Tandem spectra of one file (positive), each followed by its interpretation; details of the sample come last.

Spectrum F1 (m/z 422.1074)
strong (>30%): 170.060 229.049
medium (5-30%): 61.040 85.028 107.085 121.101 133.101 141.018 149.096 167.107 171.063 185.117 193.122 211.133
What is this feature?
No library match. Ranked ion formulas (unconfirmed): C20H19ClF2N3O3+ 0.18. Small ions: 149.096 C10H13O+, 133.101 C10H13+, 121.101 C9H13+, 107.085 C8H11+, 85.028 C4H5O2+. tR 172 s.

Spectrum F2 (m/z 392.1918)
strong (>30%): 149.023 [C8H5O3+] 153.091 [C9H13O2+] 181.086 [C10H13O3+] 183.113 215.070 [C13H11O3+] 216.160 [C11H22NO3+]
medium (5-30%): 115.050 135.080 [C9H11O+] 137.023 [C7H5O3+] 139.112 [C9H15O+] 155.118 180.138 [C11H18NO+] 199.096 [C10H15O4+] 216.074
Annotation?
Ion formula probably C17H30NO9+. This spectrum alone may not be enough to confirm it. tR 156 s.

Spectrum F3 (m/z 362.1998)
strong (>30%): 71.049 [C4H7O+] 85.028 [C4H5O2+] 99.044 [C5H7O2+] 117.055 [C5H9O3+] 122.027 [C3H8NO2S+]
medium (5-30%): 81.070 [C6H9+] 93.070 [C7H9+] 95.085 [C7H11+] 99.080 [C6H11O+] 107.085 [C8H11+] 121.101 [C9H13+] 133.101 [C10H13+] 205.158 [C14H21O+] 223.169 [C14H23O2+]
What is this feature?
Ion C17H32NO5S+, likely [M+H]+ of C17H31NO5S; structure open. tR 228 s.

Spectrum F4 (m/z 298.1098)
strong (>30%): 91.054 [C7H7+] 105.070 [C8H9+] 117.070 [C9H9+] 122.027 [C3H8NO2S+] 164.037 [C5H10NO3S+]
medium (5-30%): 61.040 76.022 [C2H6NS+] 118.032 [C4H8NOS+] 130.050 [C5H8NO3+] 132.011 [C4H6NO2S+] 135.080 [C9H11O+] 146.027 [C5H8NO2S+] 168.048 [C8H10NOS+]
weak (<5%): 84.044
Which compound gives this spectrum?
[M+H]+ of C14H19NO4S; a weak lead is CC(=O)NC(CSC(CCO)c1ccccc1)C(=O)O or something close to it. Likely class: Carboxylic acids and derivatives. tR 183 s.
Ranked candidates for C14H19NO4S [M+H]+: CC(=O)NC(CSC(CCO)c1ccccc1)C(=O)O, p=0.39 | none of these, p=0.61

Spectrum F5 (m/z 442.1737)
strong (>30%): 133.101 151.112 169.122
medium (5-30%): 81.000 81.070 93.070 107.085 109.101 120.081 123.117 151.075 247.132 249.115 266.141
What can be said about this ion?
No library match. Ranked ion formulas (unconfirmed): C19H29N3O7P+ 0.21. Small ions: 169.122 C10H17O2+, 151.112 C10H15O+, 151.075 C9H11O2+, 133.101 C10H13+, 123.117 C9H15+, 120.081 C8H10N+, 109.101 C8H13+, 107.085 C8H11+, 93.070 C7H9+, 81.070 C6H9+. tR 210 s.

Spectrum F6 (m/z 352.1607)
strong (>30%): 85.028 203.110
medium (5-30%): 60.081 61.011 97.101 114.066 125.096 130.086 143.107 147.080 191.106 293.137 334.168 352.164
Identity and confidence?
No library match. Ranked ion formulas (unconfirmed): C15H30NO4S2+ 0.08. Small ions: 143.107 C8H15O2+, 130.086 C6H12NO2+, 125.096 C8H13O+, 114.066 C4H8N3O+, 97.101 C7H13+, 85.028 C4H5O2+, 60.081 C3H10N+. Possible markers: 85.028 (the acylcarnitine marker). tR 196 s.

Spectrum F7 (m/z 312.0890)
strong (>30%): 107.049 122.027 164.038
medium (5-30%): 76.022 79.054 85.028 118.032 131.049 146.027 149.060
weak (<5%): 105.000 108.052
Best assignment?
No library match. Ranked ion formulas (unconfirmed): C14H18NO5S+ 0.73. The first would be C14H17NO5S as [M+H]+. Under C14H18NO5S+: assigned ions: 164.038 C5H10NO3S+, 149.060 C9H9O2+, 146.027 C5H8NO2S+, 131.049 C9H7O+, 122.027 C3H8NO2S+, 118.032 C4H8NOS+, 107.049 C7H7O+, 85.028 C4H5O2+, 79.054 C6H7+, 76.022 C2H6NS+. tR 182 s.

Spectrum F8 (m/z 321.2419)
strong (>30%): 62.060 69.070 [C5H9+] 81.070 [C6H9+] 93.070 [C7H9+] 95.086 [C7H11+] 107.085 [C8H11+] 109.101 [C8H13+] 121.101 [C9H13+] 123.117 [C9H15+] 135.117 [C10H15+] 137.096 [C9H13O+] 167.070 [C9H11O3+] 177.054 205.086
Best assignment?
Ion formula C20H33O3+; adduct and structure open. tR 280 s.

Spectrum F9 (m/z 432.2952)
strong (>30%): 85.028 [C4H5O2+] 123.117 [C9H15+] 253.143 432.298 [C22H42NO7+ precursor]
medium (5-30%): 60.081 [C3H10N+] 61.040 81.070 [C6H9+] 95.085 [C7H11+] 109.101 [C8H13+] 121.101 [C9H13+] 144.102 [C7H14NO2+] 151.112 [C10H15O+] 169.122 [C10H17O2+] 237.185 [C15H25O2+]
Annotation?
Tentatively the lipid CAR 15:1;O3 (C22H41NO7, [M+H]+). tR 173 s.

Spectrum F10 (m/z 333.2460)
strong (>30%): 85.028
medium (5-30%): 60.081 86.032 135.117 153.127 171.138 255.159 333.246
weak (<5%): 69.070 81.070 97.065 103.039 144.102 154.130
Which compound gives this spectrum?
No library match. Formula: undetermined. Small ions: 171.138 C10H19O2+, 85.028 C4H5O2+, 60.081 C3H10N+. Possible markers: 85.028 (the acylcarnitine marker). tR 205 s.

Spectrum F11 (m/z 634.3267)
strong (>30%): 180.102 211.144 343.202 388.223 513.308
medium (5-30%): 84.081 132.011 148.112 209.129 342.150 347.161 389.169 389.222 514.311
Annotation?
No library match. Formula: undetermined. Small ions: 148.112 C10H14N+, 84.081 C5H10N+. tR 206 s.

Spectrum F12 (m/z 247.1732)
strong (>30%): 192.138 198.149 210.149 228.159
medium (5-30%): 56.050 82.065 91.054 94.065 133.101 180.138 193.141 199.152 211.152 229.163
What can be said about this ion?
Ion formula probably C12H24NO4+. The selected precursor is its M+1 isotope peak. tR 137 s.

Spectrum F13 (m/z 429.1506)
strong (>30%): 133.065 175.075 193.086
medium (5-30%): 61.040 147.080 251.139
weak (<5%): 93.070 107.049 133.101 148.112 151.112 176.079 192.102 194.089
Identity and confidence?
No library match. Ranked ion formulas (unconfirmed): C18H25N2O10+ 0.43. tR 138 s.

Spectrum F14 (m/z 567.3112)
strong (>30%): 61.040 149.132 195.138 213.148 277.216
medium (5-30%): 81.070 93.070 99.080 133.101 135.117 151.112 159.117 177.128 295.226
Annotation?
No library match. Ranked ion formulas (unconfirmed): C25H47N2O12+ 0.72; C37H43O5+ 0.19. The first would be C25H43NO12 as [M+NH4]+. Under C25H47N2O12+: main product ions: 295.226 C18H31O3+, 277.216 C18H29O2+, 213.148 C12H21O3+, 195.138 C12H19O2+, 177.128 C12H17O+, 159.117 C12H15+, 151.112 C10H15O+, 149.132 C11H17+, 135.117 C10H15+, 133.101 C10H13+, 99.080 C6H11O+, 93.070 C7H9+, 81.070 C6H9+. tR 242 s.

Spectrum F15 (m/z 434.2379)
strong (>30%): 93.070 [C7H9+] 95.085 [C7H11+] 107.085 [C8H11+] 109.101 [C8H13+] 149.133 [C11H17+] 163.148 [C12H19+] 205.159 [C14H21O+] 223.169 [C14H23O2+]
medium (5-30%): 81.070 [C6H9+] 121.101 [C9H13+] 135.080 [C9H11O+] 149.096 [C10H13O+] 177.164 [C13H21+] 187.148 [C14H19+]
Best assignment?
Ion C20H36NO9+, likely [M+NH4]+ of C20H32O9; structure open. tR 244 s.

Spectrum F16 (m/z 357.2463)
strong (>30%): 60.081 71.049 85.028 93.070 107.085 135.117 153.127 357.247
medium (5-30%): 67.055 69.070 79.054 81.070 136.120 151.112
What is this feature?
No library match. Formula: undetermined. Small ions: 153.127 C10H17O+, 151.112 C10H15O+, 135.117 C10H15+, 107.085 C8H11+, 93.070 C7H9+, 85.028 C4H5O2+, 81.070 C6H9+, 79.054 C6H7+, 71.049 C4H7O+, 69.070 C5H9+, 67.055 C5H7+, 60.081 C3H10N+. Possible markers: 85.028 (the acylcarnitine marker). tR 245 s.

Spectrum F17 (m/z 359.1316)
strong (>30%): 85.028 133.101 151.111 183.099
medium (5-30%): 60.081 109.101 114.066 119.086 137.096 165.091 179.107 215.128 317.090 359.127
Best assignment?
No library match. Formula: undetermined. Precursor loses C6H8O6 to 183.099. Small ions: 151.111 C10H15O+, 137.096 C9H13O+, 133.101 C10H13+, 119.086 C9H11+, 114.066 C4H8N3O+, 109.101 C8H13+, 85.028 C4H5O2+, 60.081 C3H10N+. Possible markers: 85.028 (the acylcarnitine marker). tR 177 s.

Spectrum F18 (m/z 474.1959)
strong (>30%): 167.070 [C9H11O3+] 281.138 [C15H21O5+]
medium (5-30%): 61.040 85.028 [C4H5O2+] 95.086 [C7H11+] 119.086 [C9H11+] 175.112 [C12H15O+] 180.102 [C10H14NO2+] 203.107 [C13H15O2+] 219.139 [C14H19O2+] 221.118 [C13H17O3+] 239.128 [C13H19O4+] 245.154 [C16H21O2+] 263.127 [C15H19O4+]
Identity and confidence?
Ion formula probably C21H32NO11+. This spectrum alone may not be enough to confirm it. tR 222 s.

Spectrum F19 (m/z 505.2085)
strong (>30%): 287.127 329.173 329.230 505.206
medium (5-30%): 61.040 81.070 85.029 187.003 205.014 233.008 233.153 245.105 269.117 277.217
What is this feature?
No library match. Formula: undetermined. Small ions: 85.029 C4H5O2+, 81.070 C6H9+. tR 258 s.

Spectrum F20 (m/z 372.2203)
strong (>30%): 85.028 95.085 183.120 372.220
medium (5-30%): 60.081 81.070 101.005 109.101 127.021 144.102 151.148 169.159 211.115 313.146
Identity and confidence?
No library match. Ranked ion formulas (unconfirmed): C19H34NO4S+ 0.86. The first would be C19H33NO4S as [M+H]+. Under C19H34NO4S+: assigned ions: 313.146 C16H25O4S+, 211.115 C12H19OS+, 183.120 C11H19S+, 169.159 C11H21O+, 151.148 C11H19+, 144.102 C7H14NO2+, 127.021 C6H7OS+, 109.101 C8H13+, 101.005 C4H5OS+, 95.085 C7H11+, 85.028 C4H5O2+, 81.070 C6H9+, 60.081 C3H10N+. tR 284 s.

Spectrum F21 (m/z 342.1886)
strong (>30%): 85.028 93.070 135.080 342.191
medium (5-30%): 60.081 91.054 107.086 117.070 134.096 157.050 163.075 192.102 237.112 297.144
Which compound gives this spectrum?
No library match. Formula: undetermined. Small ions: 135.080 C9H11O+, 134.096 C9H12N+, 117.070 C9H9+, 107.086 C8H11+, 93.070 C7H9+, 91.054 C7H7+, 85.028 C4H5O2+, 60.081 C3H10N+. Possible markers: 85.028 (the acylcarnitine marker). tR 164 s.

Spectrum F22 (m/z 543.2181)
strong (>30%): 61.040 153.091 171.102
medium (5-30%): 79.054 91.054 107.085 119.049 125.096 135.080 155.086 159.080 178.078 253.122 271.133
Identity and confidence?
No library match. Ranked ion formulas (unconfirmed): C24H35N2O12+ 0.62. Under C24H35N2O12+: peaks explained: 271.133 C17H19O3+, 253.122 C17H17O2+, 171.102 C9H15O3+, 159.080 C11H11O+, 155.086 C12H11+, 153.091 C9H13O2+, 135.080 C9H11O+, 125.096 C8H13O+, 119.049 C8H7O+, 107.085 C8H11+, 91.054 C7H7+, 79.054 C6H7+. tR 196 s.

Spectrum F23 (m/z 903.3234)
strong (>30%): 287.124 [C15H20NaO4+] 463.157 [C21H28NaO10+]
medium (5-30%): 464.160
weak (<5%): 145.013 151.075 [C9H11O2+] 180.101 233.153 247.132 251.165 [C15H23O3+] 266.146 287.154 321.106 390.885
Which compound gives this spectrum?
Ion C42H56NaO20+, likely [2M+Na]+ of C21H28O10; structure open. Another ion of the same compound would help confirm this. tR 209 s.

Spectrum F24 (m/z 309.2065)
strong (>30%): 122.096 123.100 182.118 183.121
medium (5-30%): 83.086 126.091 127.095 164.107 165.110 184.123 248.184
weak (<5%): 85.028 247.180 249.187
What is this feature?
Ion formula C18H29O4+; adduct and structure open. A better scan would help confirm this. Some main peaks are unassigned, so the spectrum may be mixed. tR 245 s.

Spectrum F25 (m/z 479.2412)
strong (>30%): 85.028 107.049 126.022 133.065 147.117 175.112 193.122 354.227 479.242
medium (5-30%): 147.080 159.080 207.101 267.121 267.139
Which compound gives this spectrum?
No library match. Formula: undetermined. Small ions: 147.117 C11H15+, 107.049 C7H7O+, 85.028 C4H5O2+. tR 188 s.

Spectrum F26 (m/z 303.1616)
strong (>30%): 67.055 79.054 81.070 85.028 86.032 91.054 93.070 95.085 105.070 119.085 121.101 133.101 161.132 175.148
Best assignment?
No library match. Formula: undetermined. Small ions: 161.132 C12H17+, 133.101 C10H13+, 121.101 C9H13+, 119.085 C9H11+, 105.070 C8H9+, 95.085 C7H11+, 93.070 C7H9+, 91.054 C7H7+, 85.028 C4H5O2+, 81.070 C6H9+, 79.054 C6H7+, 67.055 C5H7+. Possible markers: 91.054 (benzyl or tropylium). tR 224 s.

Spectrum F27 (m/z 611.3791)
strong (>30%): 109.101 [C8H13+] 122.096 191.000 233.009 363.305 381.314 [C27H41O+] 399.326 [C27H43O2+]
medium (5-30%): 81.070 [C6H9+] 105.070 [C8H9+] 116.997 127.112 [C8H15O+] 159.117 [C12H15+] 255.211 [C19H27+] 398.314
Which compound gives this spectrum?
Ion formula probably C33H55O10+. Likely class: Steroids and steroid derivatives. tR 274 s.

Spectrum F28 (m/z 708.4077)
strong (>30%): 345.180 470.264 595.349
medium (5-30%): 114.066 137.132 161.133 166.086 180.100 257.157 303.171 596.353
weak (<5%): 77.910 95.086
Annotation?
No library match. Formula: undetermined. Small ions: 161.133 C12H17+, 137.132 C10H17+, 114.066 C4H8N3O+. tR 272 s.

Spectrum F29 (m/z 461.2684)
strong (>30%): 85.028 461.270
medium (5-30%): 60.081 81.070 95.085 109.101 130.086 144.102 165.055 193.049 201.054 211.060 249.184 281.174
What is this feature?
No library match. Ranked ion formulas (unconfirmed): C22H41N2O6S+ 0.16. Small ions: 144.102 C7H14NO2+, 130.086 C6H12NO2+, 109.101 C8H13+, 95.085 C7H11+, 85.028 C4H5O2+, 81.070 C6H9+, 60.081 C3H10N+. Possible markers: 85.028 (the acylcarnitine marker). tR 223 s.

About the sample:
Sample origin: Homo sapiens
Acquired on: Q Exactive
Sample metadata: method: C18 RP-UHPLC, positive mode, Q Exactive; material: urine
Project: IIN - Seed Urine Data
Keywords: Urine, Diabetes, Human
